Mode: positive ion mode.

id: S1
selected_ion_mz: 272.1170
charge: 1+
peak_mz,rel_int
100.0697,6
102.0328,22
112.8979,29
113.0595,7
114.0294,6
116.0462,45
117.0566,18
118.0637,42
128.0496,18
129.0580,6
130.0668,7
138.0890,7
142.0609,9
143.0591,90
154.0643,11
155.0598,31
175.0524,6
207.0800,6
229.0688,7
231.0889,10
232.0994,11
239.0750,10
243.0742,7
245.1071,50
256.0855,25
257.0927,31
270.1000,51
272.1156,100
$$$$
Likely formula C18H13N3 ([M+H]+, ion C18H14N3+). Confidence 0.84. Elutes at 10.2 min.
Assigned peaks: 272.1156 precursor; 256.0855 C17H10N3+; 245.1071 C17H13N2+; 232.0994 C16H12N2+•; 155.0598 C10H7N2+; 154.0643 C11H8N+; 143.0591 C9H7N2+; 128.0496 C9H6N+; 118.0637 C8H8N+; 117.0566 C8H7N+•; 102.0328 C7H4N+

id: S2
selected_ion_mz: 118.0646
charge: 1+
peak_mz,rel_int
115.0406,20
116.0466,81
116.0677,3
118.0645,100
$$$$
Best ion formula, uncertain: C8H8N+. Possibly formed in the source. Elutes at 8.6 min.

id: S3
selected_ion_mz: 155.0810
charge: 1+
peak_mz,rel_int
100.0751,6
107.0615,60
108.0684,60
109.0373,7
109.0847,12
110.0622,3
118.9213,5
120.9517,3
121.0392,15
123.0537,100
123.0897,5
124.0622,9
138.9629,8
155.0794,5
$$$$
Ion formula C7H11N2O2+; adduct and structure open. A better scan would help confirm this. Elutes at 2.2 min.

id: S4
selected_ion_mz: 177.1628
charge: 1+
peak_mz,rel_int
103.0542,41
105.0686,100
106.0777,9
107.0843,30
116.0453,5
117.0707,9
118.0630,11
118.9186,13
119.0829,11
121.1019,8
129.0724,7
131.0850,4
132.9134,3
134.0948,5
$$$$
Best ion formula, uncertain: C13H21+. A better scan would help confirm this. Confidence 0.66. Elutes at 11.8 min.
Assigned peaks: 107.0843 C8H11+; 105.0686 C8H9+

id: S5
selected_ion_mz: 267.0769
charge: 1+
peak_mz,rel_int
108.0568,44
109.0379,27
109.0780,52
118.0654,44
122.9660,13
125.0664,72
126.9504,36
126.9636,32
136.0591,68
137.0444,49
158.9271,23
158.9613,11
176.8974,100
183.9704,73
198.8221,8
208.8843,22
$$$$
Best ion formula, uncertain: C10H16N2NaO3S+. This ion alone may not settle the call. Much of the strong signal is not assigned to this ion. Elutes at 3.9 min.

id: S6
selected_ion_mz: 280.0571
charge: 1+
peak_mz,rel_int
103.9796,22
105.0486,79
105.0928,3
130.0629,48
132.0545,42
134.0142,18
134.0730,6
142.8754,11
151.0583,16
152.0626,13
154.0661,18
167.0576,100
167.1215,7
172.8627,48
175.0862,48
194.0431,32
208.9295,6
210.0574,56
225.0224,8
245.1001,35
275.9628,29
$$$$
Best ion formula, uncertain: C14H11NNaO4+. This ion alone may not settle the call. Much of the strong signal is not assigned to this ion. Elutes at 10.6 min.

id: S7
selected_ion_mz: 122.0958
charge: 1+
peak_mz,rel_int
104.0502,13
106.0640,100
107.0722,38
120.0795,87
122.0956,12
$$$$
[M+H]+ of C8H11N; a weak lead is N,N-Dimethylaniline, CN(C)c1ccccc1 or something close to it. Likely class: Pyridines and derivatives. Confidence 0.58. Elutes at 9.4 min.
Assigned peaks: 122.0956 precursor; 107.0722 C7H9N+•; 106.0640 C7H8N+
Candidates for C8H11N [M+H]+, with the chance of each: 0.29 N,N-Dimethylaniline, CN(C)c1ccccc1; 0.05 2,4,6-Trimethylpyridine, Cc1cc(C)nc(C)c1; 0.66 none of these

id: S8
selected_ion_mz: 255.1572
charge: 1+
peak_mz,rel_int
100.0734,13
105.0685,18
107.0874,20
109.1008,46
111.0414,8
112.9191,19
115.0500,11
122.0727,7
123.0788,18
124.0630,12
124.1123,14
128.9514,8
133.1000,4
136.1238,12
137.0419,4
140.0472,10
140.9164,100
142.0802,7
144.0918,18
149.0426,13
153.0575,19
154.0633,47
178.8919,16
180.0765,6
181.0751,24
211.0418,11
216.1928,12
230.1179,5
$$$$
Low-mass fragments fit 109.1008 C8H13+. No formula scored well. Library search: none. Elutes at 12.6 min.

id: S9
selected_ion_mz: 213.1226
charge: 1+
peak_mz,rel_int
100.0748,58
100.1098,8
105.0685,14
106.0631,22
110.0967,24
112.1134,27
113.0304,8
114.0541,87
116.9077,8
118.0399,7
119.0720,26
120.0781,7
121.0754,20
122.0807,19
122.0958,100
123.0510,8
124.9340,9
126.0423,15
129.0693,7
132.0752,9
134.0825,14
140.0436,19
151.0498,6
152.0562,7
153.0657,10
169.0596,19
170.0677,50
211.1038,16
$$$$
Likely formula C10H16N2O3 ([M+H]+, ion C10H17N2O3+). Confidence 0.74. Elutes at 4.5 min.
Assigned peaks: 170.0677 C7H10N2O3+•; 169.0596 C7H9N2O3+; 153.0657 C7H9N2O2+; 151.0498 C7H7N2O2+; 134.0825 C8H10N2+•; 126.0423 C5H6N2O2+•; 122.0958 C8H12N+; 122.0807 C4H12NO3+; 121.0754 C7H9N2+; 119.0720 C8H9N+•; 114.0541 C5H8NO2+; 110.0967 C7H12N+; 105.0685 C8H9+; 100.0748 C5H10NO+

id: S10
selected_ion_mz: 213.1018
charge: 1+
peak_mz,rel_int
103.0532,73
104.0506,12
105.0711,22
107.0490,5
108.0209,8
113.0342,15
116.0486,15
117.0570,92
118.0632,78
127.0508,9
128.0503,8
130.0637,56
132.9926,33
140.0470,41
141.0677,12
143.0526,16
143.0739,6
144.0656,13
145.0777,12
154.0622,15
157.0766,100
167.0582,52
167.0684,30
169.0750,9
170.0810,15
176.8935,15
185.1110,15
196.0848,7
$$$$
Best ion formula, uncertain: C13H13N2O+. The call may need more than this one scan. Elutes at 10.4 min.

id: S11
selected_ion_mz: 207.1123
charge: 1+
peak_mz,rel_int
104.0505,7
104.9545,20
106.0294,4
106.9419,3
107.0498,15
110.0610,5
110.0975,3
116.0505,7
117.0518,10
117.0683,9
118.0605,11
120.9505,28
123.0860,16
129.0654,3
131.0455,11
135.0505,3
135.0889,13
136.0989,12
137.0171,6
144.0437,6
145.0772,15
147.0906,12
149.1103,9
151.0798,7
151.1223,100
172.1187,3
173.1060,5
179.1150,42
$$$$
Likely formula C11H14N2O2 ([M+H]+, ion C11H15N2O2+). Elutes at 6.5 min.

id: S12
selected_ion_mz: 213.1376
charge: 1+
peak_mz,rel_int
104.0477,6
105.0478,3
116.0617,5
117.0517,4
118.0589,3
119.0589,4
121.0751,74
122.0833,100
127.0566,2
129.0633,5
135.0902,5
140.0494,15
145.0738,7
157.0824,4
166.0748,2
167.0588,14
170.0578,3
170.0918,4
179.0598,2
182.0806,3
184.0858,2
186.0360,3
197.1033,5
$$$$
Best ion formula, uncertain: C14H17N2+. The call may need more than this one scan. Confidence 0.83. Elutes at 12.7 min.
Assigned peaks: 140.0494 C10H6N+; 135.0902 C8H11N2+; 122.0833 C7H10N2+•; 121.0751 C7H9N2+

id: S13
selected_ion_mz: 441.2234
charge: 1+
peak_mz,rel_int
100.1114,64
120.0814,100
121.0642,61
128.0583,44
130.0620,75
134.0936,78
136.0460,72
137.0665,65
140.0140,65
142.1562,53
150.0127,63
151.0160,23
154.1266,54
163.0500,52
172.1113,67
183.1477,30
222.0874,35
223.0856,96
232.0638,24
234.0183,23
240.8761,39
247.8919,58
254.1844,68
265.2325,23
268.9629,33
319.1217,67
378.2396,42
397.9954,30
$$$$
Low-mass fragments fit 172.1113 C12H14N+, 121.0642 C8H9O+, 100.1114 C6H14N+. No formula scored well. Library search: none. Elutes at 12.6 min.

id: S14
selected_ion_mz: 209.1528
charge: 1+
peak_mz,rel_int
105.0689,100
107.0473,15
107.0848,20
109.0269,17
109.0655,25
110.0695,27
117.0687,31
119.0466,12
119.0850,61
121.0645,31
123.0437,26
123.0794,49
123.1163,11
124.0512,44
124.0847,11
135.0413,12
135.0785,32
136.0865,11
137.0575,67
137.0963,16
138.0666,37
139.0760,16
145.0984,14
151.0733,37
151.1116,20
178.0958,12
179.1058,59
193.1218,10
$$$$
Likely formula C13H20O2 ([M+H]+, ion C13H21O2+). Confidence 0.71. Elutes at 13.1 min.
Assigned peaks: 193.1218 C12H17O2+; 179.1058 C11H15O2+; 151.1116 C10H15O+; 138.0666 C8H10O2+•; 137.0963 C9H13O+; 124.0512 C7H8O2+•; 123.1163 C9H15+; 123.0794 C8H11O+; 123.0437 C7H7O2+; 121.0645 C8H9O+; 119.0850 C9H11+; 107.0848 C8H11+; 105.0689 C8H9+

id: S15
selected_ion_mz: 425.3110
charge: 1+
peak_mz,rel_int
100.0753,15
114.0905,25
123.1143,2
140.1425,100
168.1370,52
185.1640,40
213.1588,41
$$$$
Low-mass fragments fit 140.1425 C9H18N+, 114.0905 C6H12NO+, 100.0753 C5H10NO+. No formula scored well. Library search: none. Elutes at 8.0 min.

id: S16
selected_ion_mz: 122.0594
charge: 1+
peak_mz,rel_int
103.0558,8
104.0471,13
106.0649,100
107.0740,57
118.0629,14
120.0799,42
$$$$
Best ion formula, uncertain: C7H8NO+. Elutes at 8.2 min.

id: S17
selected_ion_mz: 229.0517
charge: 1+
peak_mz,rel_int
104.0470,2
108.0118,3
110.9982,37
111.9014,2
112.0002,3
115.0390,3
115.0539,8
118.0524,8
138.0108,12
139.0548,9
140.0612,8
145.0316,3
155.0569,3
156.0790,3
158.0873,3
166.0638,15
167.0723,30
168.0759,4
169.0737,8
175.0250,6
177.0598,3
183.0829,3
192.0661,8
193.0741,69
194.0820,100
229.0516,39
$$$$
Losses from the precursor: HCl to 193.0741. Low-mass fragments fit 115.0539 C9H7+. No formula scored well. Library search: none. Elutes at 11.4 min.

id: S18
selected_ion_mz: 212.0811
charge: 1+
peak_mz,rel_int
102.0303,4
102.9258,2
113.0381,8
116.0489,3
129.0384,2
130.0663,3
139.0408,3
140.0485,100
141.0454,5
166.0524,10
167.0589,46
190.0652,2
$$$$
[M+H]+ of C12H9N3O, probably 9H-Pyrido[3,4-b]indole-1-carboxamide, NC(=O)c1nccc2c1[nH]c1ccccc12. Confidence 0.74. Elutes at 11.1 min.
Assigned peaks: 167.0589 C11H7N2+; 166.0524 C11H6N2+•; 140.0485 C10H6N+; 113.0381 C9H5+
Candidates for C12H9N3O [M+H]+, with the chance of each: 0.74 9H-Pyrido[3,4-b]indole-1-carboxamide, NC(=O)c1nccc2c1[nH]c1ccccc12; 0.26 none of these

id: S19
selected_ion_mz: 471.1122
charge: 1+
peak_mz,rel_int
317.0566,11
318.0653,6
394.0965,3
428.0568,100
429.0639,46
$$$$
Best ion formula, uncertain: C24H24ClN2O4S+. Confidence 0.55. Elutes at 13.1 min.
Assigned peaks: 428.0568 C21H17ClN2O4S+•; 317.0566 C17H14ClO4+
Candidates for C24H23ClN2O4S [M+H]+, with the chance of each: 0.10 CCCOC(=O)c1ccc(N2C(=O)C(Sc3ccc(Cl)cc3)=C(N3CCCC3)C2=O)cc1; 0.04 CC(C)OC(=O)c1ccc(N2C(=O)C(Sc3ccc(Cl)cc3)=C(N3CCCC3)C2=O)cc1; 0.86 none of these

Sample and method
Species named by the depositors: Environmental
Mass spectrometer: Agilent 6545 LC/Q-TOF
Treatment: Clofazimine
Medium: GAM medium
Project: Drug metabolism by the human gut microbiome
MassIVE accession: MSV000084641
